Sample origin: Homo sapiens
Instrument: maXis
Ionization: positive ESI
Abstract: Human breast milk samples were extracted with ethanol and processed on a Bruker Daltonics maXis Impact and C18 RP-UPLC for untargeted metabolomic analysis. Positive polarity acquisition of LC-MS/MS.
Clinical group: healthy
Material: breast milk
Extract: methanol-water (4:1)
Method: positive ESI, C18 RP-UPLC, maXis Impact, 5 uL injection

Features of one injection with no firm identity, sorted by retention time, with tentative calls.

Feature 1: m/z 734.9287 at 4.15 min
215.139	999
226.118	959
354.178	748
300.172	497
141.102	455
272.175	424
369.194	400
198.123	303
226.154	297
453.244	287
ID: By mass alone: 141.102 C7H13N2O+.

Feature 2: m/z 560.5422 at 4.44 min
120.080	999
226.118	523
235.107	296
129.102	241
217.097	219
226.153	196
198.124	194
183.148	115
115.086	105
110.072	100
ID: By mass alone: 129.102 C6H13N2O+, 120.080 C8H10N+, 115.086 C5H11N2O+. Commonly read as 120.080 (phenylalanine immonium), though other structures fit.

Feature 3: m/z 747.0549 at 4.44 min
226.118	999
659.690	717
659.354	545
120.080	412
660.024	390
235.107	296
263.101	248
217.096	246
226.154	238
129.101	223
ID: By mass alone: 120.080 C8H10N+. Commonly read as 120.080 (phenylalanine immonium), though other structures fit.

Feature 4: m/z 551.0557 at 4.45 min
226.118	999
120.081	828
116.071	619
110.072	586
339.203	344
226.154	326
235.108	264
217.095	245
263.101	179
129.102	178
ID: By mass alone: 120.081 C8H10N+, 116.071 C5H10NO2+. Commonly read as 120.081 (phenylalanine immonium), though other structures fit.

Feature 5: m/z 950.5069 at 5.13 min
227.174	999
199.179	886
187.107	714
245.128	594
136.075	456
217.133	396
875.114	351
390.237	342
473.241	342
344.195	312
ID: Unknown.

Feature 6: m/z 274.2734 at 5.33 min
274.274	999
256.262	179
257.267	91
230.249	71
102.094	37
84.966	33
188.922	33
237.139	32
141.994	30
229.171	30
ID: Tentative composition C16H36NO2+.

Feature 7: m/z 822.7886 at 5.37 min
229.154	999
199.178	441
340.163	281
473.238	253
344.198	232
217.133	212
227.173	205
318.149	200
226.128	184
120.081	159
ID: By mass alone: 120.081 C8H10N+. Commonly read as 120.081 (phenylalanine immonium), though other structures fit.

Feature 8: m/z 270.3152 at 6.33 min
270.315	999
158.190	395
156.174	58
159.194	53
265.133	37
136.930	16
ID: Tentative composition C18H40N+. May be an in-source fragment.
Annotated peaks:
270.315: precursor
158.190: C10H24N+ loss of C8H16
156.174: C10H22N+ loss of C8H18

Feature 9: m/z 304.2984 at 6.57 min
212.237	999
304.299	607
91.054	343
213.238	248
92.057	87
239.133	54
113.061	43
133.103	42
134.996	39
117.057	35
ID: [M]+ of C21H38N; probably Benzododecinium, CCCCCCCCCCCC[N+](C)(C)Cc1ccccc1 or a near isomer. This scan alone may not settle the call.
Structure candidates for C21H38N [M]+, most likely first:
Benzododecinium, CCCCCCCCCCCC[N+](C)(C)Cc1ccccc1, p=0.79
other, p=0.21
Annotated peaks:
304.299: precursor
212.237: C14H30N+ loss of C7H8
91.054: C7H7+

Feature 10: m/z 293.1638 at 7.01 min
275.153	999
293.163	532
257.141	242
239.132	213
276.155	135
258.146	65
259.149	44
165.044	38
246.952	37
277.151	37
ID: Neutral losses: H2O to 275.153. Tentative formulas, best first: C19H21N2O+, score 0.90. Top candidate: [M+H]+ of C19H20N2O.

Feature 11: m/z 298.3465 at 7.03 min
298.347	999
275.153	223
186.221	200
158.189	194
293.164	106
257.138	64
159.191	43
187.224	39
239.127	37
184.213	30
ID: Tentative composition C20H44N+. This scan alone may not settle the call.

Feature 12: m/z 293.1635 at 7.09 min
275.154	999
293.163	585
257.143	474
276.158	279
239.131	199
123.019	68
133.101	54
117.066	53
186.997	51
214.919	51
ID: Neutral losses: 2 H2O to 257.143, 3 H2O to 239.131. By mass alone: 133.101 C10H13+.

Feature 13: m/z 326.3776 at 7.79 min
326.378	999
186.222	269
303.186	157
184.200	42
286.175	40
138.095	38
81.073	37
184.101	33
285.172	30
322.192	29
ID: [M]+ of C22H48N; a weak lead is Didecyl-dimethylammonium, CCCCCCCCCC[N+](C)(C)CCCCCCCCCC or something close to it.

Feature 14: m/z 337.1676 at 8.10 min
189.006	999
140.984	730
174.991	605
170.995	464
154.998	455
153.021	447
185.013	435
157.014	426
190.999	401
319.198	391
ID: Reads as metal adduct ion.

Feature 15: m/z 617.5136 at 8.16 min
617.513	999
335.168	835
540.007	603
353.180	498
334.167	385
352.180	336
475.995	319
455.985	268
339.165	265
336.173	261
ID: Tentative composition C39H69O5+. Some main peaks are unassigned, so the spectrum may be mixed.
